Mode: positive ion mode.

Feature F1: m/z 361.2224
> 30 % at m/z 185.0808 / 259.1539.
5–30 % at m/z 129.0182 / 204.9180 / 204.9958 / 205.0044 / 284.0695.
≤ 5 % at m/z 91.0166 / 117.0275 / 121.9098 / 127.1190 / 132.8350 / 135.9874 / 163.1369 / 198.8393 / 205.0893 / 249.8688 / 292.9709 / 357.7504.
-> [M+H]+ of C18H32O7; best candidate, uncertain: Tributyl citrate, CCCCOC(=O)CC(O)(CC(=O)OCCCC)C(=O)OCCCC. Class: Carboxylic acids and derivatives. RT = 1363 s.
Structure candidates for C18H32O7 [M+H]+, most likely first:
Tributyl citrate, CCCCOC(=O)CC(O)(CC(=O)OCCCC)C(=O)OCCCC (0.54)
tris(2-methylpropyl) 2-hydroxypropane-1,2,3-tricarboxylate, CC(C)COC(=O)CC(O)(CC(=O)OCC(C)C)C(=O)OCC(C)C (0.03)
other (0.43)
Fragment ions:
129.0182: C5H5O4+
185.0808: C9H13O4+
259.1539: C13H23O5+

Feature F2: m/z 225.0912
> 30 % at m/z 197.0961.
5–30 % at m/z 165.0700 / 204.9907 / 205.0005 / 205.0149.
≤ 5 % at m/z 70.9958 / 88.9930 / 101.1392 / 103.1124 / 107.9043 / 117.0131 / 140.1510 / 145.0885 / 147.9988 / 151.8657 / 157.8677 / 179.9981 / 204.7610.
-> Losses from the precursor: CO to 197.0961, C2H4O2 to 165.0700. Tentative formulas, best first: C15H13O2+, score 0.20. RT = 946 s

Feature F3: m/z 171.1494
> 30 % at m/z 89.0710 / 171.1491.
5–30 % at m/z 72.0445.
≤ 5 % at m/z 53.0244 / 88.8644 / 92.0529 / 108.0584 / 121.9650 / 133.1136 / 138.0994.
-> [M+H]+ of C9H18N2O; best candidate, uncertain: 3-Cyclohexyl-1,1-dimethylurea, CN(C)C(=O)NC1CCCCC1. RT = 374 s.
Structure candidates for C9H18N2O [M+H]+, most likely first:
3-Cyclohexyl-1,1-dimethylurea, CN(C)C(=O)NC1CCCCC1 (0.65)
other (0.35)
Fragment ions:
72.0445: C3H6NO+
89.0710: C3H9N2O+
171.1491: C9H19N2O+ precursor

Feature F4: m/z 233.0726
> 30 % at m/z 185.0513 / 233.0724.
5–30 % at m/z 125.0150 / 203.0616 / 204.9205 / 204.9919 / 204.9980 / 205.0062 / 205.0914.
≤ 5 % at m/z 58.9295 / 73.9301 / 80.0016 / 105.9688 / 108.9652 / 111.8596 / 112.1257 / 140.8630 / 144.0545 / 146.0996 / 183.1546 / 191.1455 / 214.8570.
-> Tentative formulas, best first: C13H14O2P+, score 0.15. RT = 296 s

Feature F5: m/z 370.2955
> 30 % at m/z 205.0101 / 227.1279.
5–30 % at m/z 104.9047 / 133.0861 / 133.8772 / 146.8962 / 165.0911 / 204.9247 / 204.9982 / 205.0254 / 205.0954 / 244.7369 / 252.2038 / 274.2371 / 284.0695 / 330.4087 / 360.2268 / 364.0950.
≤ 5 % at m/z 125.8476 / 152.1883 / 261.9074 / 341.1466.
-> Small ions: 165.0911 C10H13O2+, 133.0861 C6H13O3+. RT = 1454 s

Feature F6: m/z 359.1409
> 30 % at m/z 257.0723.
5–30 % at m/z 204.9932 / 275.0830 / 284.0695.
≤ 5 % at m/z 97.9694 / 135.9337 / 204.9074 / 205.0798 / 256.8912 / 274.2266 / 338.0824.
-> Tentative formulas, best first: C20H24O4P+, score 0.13. RT = 501 s

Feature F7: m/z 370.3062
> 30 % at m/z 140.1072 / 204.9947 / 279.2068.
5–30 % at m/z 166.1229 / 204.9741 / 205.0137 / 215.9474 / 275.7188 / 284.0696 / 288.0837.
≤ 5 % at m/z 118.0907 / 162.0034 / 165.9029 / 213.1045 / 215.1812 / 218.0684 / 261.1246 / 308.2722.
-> Small ions: 166.1229 C10H16NO+, 140.1072 C8H14NO+. RT = 486 s

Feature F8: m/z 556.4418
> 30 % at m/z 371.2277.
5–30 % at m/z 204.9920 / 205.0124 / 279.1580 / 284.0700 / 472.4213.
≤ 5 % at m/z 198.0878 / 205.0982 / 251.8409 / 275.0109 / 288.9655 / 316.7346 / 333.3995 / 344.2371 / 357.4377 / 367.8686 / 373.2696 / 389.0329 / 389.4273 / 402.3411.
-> Ion formula probably C28H62NO9+. RT = 1482 s.
Structure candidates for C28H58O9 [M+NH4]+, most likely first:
Octaethylene glycol monododecyl ether, CCCCCCCCCCCCOCCOCCOCCOCCOCCOCCOCCOCCO (0.45)
other (0.55)
Fragment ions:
371.2277: C16H35O9+

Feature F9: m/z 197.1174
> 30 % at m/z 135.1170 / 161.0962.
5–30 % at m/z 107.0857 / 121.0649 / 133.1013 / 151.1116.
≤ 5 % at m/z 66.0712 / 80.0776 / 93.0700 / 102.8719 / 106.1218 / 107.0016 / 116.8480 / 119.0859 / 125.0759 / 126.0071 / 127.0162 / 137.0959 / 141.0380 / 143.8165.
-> Likely Loliolide, CC1(C)CC(O)CC2(C)OC(=O)C=C12 (C11H16O3, [M+H]+). RT = 317 s.
Structure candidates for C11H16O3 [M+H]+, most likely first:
Loliolide, CC1(C)CC(O)CC2(C)OC(=O)C=C12 (0.79)
8-hydroxy-5,5-dimethyl-4-oxatricyclo[5.2.1.02,6]decan-3-one, CC1(C)OC(=O)C2C3CC(O)C(C3)C21 (0.03)
other (0.18)
Fragment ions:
93.0700: C7H9+
107.0857: C8H11+
121.0649: C8H9O+
133.1013: C10H13+
135.1170: C10H15+
151.1116: C10H15O+
161.0962: C11H13O+

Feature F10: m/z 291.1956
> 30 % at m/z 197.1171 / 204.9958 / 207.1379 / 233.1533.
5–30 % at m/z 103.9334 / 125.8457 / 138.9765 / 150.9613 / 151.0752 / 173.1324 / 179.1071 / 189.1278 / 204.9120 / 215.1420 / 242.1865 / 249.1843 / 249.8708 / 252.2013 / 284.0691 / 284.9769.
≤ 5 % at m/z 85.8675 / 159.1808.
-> C18H27O3+; most likely C18H26O3 as [M+H]+. No structure assigned. RT = 635 s.
Fragment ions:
151.0752: C9H11O2+
173.1324: C13H17+
179.1071: C11H15O2+
189.1278: C13H17O+
197.1171: C11H17O3+
207.1379: C13H19O2+
233.1533: C15H21O2+
249.1843: C16H25O2+

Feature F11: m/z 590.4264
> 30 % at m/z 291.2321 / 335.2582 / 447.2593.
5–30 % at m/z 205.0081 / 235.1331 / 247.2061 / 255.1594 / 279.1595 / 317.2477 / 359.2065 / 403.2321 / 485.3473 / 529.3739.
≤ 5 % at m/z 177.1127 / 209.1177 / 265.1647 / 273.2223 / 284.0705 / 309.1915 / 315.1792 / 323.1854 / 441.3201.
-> Tentative formulas, best first: C31H60NO9+, score 0.47. RT = 1414 s

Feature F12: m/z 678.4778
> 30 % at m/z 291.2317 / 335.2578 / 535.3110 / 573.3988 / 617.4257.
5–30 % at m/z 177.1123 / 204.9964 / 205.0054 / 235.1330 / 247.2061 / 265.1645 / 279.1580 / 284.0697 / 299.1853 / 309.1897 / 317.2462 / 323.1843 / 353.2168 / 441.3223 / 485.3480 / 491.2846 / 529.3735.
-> Ion formula probably C35H68NO11+. Class: Benzene and substituted derivatives. RT = 1403 s.
Structure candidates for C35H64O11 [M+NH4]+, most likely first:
CCCCCCCCCc1ccc(OCCOCCOCCOCCOCCOCCOCCOCCOCCOCCO)cc1 (0.17)
CCCCCCC(C)(C)c1ccc(OCCOCCOCCOCCOCCOCCOCCOCCOCCOCCO)cc1 (0.07)
other (0.76)
Fragment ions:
177.1123: C8H17O4+
235.1330: C14H19O3+
247.2061: C17H27O+
265.1645: C12H25O6+
291.2317: C19H31O2+
299.1853: C16H27O5+
335.2578: C21H35O3+
353.2168: C16H33O8+
441.3223: C25H45O6+
485.3480: C27H49O7+
491.2846: C24H43O10+
529.3735: C29H53O8+
535.3110: C26H47O11+
573.3988: C31H57O9+
617.4257: C33H61O10+

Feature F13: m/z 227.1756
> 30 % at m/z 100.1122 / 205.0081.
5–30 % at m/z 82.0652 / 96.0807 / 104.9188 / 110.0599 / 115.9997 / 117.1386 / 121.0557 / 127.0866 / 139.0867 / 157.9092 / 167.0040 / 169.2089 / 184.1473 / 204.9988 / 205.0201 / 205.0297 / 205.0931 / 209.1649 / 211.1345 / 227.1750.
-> Ion formula probably C12H23N2O2+. The call may need more than this one scan. RT = 169 s.
Structure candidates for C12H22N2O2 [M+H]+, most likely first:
1,8-diazacyclotetradecane-2,7-dione, O=C1CCCCC(=O)NCCCCCCN1 (0.40)
other (0.60)
Fragment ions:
82.0652: C5H8N+
96.0807: C6H10N+
100.1122: C6H14N+
110.0599: C6H8NO+
117.1386: C6H17N2+
127.0866: C6H11N2O+
139.0867: C7H11N2O+
209.1649: C12H21N2O+
227.1750: C12H23N2O2+ precursor

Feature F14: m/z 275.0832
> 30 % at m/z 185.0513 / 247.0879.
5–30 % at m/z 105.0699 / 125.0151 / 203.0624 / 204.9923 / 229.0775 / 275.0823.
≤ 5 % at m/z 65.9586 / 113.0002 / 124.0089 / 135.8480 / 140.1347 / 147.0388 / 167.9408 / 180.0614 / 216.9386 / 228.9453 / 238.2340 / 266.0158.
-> Losses from the precursor: CO to 247.0879, CH2O2 to 229.0775. Small ions: 105.0699 C8H9+. Tentative formulas, best first: C15H16O3P+, score 0.70. Top candidate: [M+H]+ of C15H15O3P. RT = 461 s

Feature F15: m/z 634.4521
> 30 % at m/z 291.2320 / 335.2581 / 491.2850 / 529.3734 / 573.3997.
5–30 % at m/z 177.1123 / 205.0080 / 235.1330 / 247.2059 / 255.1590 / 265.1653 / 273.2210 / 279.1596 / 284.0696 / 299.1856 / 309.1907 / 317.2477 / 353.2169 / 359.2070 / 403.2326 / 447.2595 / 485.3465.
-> [M+NH4]+ of C33H60O10; a weak lead is Nonoxynol-9, CCCCCCCCCc1ccc(OCCOCCOCCOCCOCCOCCOCCOCCOCCO)cc1 or something close to it. RT = 1410 s.
Fragment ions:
177.1123: C8H17O4+
235.1330: C14H19O3+
247.2059: C17H27O+
255.1590: C14H23O4+
265.1653: C12H25O6+
273.2210: C19H29O+
279.1596: C16H23O4+
291.2320: C19H31O2+
299.1856: C16H27O5+
309.1907: C14H29O7+
317.2477: C21H33O2+
335.2581: C21H35O3+
353.2169: C16H33O8+
359.2070: C18H31O7+
403.2326: C20H35O8+
447.2595: C22H39O9+
485.3465: C27H49O7+
491.2850: C24H43O10+
529.3734: C29H53O8+
573.3997: C31H57O9+

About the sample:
Organism or sample type: Chlorella sorokiniana
Acquired on: LTQ Orbitrap
Extract: ethyl acetate
Material: culture
Dataset: Thesis - Chapter 3: Extraction Solvent
Keywords: Microalgae
